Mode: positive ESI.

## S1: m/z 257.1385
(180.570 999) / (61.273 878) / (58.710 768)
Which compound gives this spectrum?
Ion formula probably C13H21O5+. This scan alone may not settle the call. Much of the strong signal is not assigned to this ion. The spectrum may be mixed. RT 1.5 min. CE 30.

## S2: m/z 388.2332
(184.169 999) (C11H22NO+) / (88.112 79) (C5H14N+) / (231.096 49) / (84.081 49) (C5H10N+) / (185.173 32) / (184.148 27) / (128.107 24) / (123.117 18) / (55.930 17) / (116.964 13) / (50.048 12)
Identity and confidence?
Ion formula probably C19H34NO7+. This scan alone may not settle the call. Confidence 0.84. The spectrum may be mixed. RT 1.5 min. CE 30.

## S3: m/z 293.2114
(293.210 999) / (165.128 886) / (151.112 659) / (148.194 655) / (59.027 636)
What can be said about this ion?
The ion is C18H29O3+. This scan alone may not settle the call. The spectrum may be mixed. RT 1.5 min. CE 30.

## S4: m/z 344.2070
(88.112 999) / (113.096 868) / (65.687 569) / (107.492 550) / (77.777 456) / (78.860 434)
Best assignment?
Ion formula probably C17H30NO6+. This scan alone may not settle the call. Much of the strong signal is not assigned to this ion. The spectrum may be mixed. RT 1.5 min. CE 30.

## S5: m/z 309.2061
(109.101 999) (C8H13+) / (113.096 975) (C7H13O+ loss of C11H16O3) / (123.081 599) (C8H11O+ loss of C10H18O3) / (137.132 561) (C10H17+ loss of C8H12O4) / (111.081 525) / (125.096 489) (C8H13O+ loss of C10H16O3) / (121.101 459) (C9H13+ loss of C9H16O4) / (139.112 452) (C9H15O+ loss of C9H14O3) / (291.232 447)
What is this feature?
Ion formula probably C18H29O4+. Confidence 0.81. The spectrum may be mixed. RT 1.5 min. CE 30.
Ranked candidates for C18H28O4 [M+H]+: CC(C)=CCCC(C)=CCCC(C)=CCOC(=O)CC(=O)O: 0.16; none of these: 0.84

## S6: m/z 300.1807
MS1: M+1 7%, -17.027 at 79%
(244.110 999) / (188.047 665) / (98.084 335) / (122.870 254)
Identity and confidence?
Ion formula probably C15H26NO5+. This scan alone may not settle the call. Much of the strong signal is not assigned to this ion. RT 1.5 min. CE 30.

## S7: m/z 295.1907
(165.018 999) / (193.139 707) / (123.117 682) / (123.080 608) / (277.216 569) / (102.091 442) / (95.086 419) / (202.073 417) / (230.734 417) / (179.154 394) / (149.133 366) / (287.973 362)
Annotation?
The ion is C17H27O4+. This scan alone may not settle the call. Much of the strong signal is not assigned to this ion. The spectrum may be mixed. RT 1.5 min. CE 30.

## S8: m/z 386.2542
(88.112 999) (C5H14N+) / (102.128 243) (C6H16N+) / (74.096 218) (C4H12N+) / (212.239 193)
Identity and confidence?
Ion formula probably C20H36NO6+. Confidence 0.62. The spectrum may be mixed. RT 1.5 min. CE 30.

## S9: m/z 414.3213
(119.085 999) (C9H11+) / (135.081 30) / (88.112 27) / (133.065 20)
Annotation?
Ion formula probably C23H44NO5+. Confidence 0.51. The spectrum may be mixed. RT 1.5 min. CE 30.

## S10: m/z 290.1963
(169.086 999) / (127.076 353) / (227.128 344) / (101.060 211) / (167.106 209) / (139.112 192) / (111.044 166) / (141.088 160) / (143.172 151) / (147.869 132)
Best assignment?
Ion formula probably C14H28NO5+. Much of the strong signal is not assigned to this ion. The spectrum may be mixed. RT 1.5 min. CE 30.

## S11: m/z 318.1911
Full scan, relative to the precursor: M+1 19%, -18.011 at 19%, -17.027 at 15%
(99.044 999) (C5H7O2+) / (97.064 924) (C6H9O+) / (115.075 584) (C6H11O2+) / (113.060 397) (C6H9O2+) / (109.065 358) (C7H9O+) / (95.086 341) (C7H11+) / (157.086 317) (C8H13O3+ loss of C7H15NO3) / (137.096 303) (C9H13O+ loss of C6H15NO5) / (123.081 291) (C8H11O+ loss of C7H17NO5) / (111.081 234) (C7H11O+) / (69.070 204) (C5H9+) / (160.959 204) / (229.278 183) / (233.031 172) / (101.096 170) (C6H13O+)
Best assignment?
Ion formula probably C15H28NO6+. Confidence 0.87. RT 1.5 min. CE 30.

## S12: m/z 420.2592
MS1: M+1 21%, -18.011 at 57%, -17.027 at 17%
(101.060 999) (C5H9O2+) / (99.044 971) (C5H7O2+) / (137.230 942) / (94.187 896)
Which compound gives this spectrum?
The ion is C20H38NO8+. Confidence 0.94. RT 1.5 min. CE 30.

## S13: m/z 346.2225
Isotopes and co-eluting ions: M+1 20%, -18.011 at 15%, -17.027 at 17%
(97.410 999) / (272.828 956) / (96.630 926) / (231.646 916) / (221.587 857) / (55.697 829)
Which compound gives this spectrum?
Ion formula probably C17H32NO6+. This scan alone may not settle the call. Much of the strong signal is not assigned to this ion. RT 1.5 min. CE 30.

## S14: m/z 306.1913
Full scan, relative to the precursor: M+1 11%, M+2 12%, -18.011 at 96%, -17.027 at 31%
(113.060 999) (C6H9O2+ loss of C8H19NO4) / (115.075 740) (C6H11O2+ loss of C8H17NO4) / (132.771 530) / (97.064 495) (C6H9O+)
Best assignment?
The ion is C14H28NO6+. Confidence 0.91. RT 1.5 min. CE 30.

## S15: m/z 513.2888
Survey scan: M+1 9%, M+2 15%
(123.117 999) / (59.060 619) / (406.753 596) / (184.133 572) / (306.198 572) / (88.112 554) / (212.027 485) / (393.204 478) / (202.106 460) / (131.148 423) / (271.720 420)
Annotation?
Ion formula probably C26H42NO9+. The selected precursor is its M+1 isotope peak. RT 1.5 min. CE 30.

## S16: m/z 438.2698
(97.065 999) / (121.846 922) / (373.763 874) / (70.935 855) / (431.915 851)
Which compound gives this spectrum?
Ion formula probably C20H40NO9+. This ion alone may not settle the call. The spectrum may be mixed. RT 1.6 min. CE 30.

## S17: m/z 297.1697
(279.233 999) / (109.101 971) (C8H13+ loss of C8H12O5) / (95.085 695) (C7H11+) / (123.081 649) (C8H11O+ loss of C8H14O4) / (157.036 509) / (295.053 496)
What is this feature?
Ion formula probably C16H25O5+. This ion alone may not settle the call. Confidence 0.62. The spectrum may be mixed. RT 1.6 min. CE 30.

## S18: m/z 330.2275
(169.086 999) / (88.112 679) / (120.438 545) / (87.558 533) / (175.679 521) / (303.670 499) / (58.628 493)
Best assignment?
The ion is C17H32NO5+. Much of the strong signal is not assigned to this ion. The spectrum may be mixed. RT 1.6 min. CE 30.

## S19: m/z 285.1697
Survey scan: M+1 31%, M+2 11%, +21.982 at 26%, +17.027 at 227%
(101.059 999) (C5H9O2+ loss of C10H16O3) / (99.526 865)
What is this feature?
Ion formula probably C15H25O5+. This ion alone may not settle the call. Confidence 0.81. RT 1.6 min. CE 30.

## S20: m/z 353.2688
(103.075 999) (C5H11O2+) / (109.101 410) (C8H13+) / (95.087 399) / (123.081 360) (C8H11O+) / (135.118 341) / (113.059 321) (C6H9O2+) / (308.295 308) / (103.041 304) / (86.084 288) / (351.194 269)
Best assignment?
Ion formula probably C21H37O4+. This scan alone may not settle the call. Confidence 0.71. The spectrum may be mixed. RT 1.6 min. CE 30.

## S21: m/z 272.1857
(111.044 999) (C6H7O2+ loss of C8H19NO2) / (167.107 638) (C10H15O2+ loss of C4H11NO2) / (255.124 498) / (272.186 494) (C14H26NO4+ (precursor)) / (209.117 336) (C12H17O3+ loss of C2H9NO) / (58.065 311)
Best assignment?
Ion formula probably C14H26NO4+. Confidence 0.56. The spectrum may be mixed. RT 1.6 min. CE 30.

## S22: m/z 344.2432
(88.112 999) (C5H14N+) / (113.096 724) (C7H13O+) / (140.641 496) / (58.658 477)
What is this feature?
Ion formula probably C18H34NO5+. This scan alone may not settle the call. Confidence 0.85. The spectrum may be mixed. RT 1.6 min. CE 30.

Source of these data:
Sample origin: Caenorhabditis elegans
MS platform: Thermo Orbitrap ID-X Tribrid
Sample: method: positive mode lipidomics, C18; medium: NGM plates with OP50, 51 mM NaCl; material: whole worms (day 1 adults); time: day 1 adult; genotype: osm-8(dr170) mutant; sample source: C.Elegans tissue
Title: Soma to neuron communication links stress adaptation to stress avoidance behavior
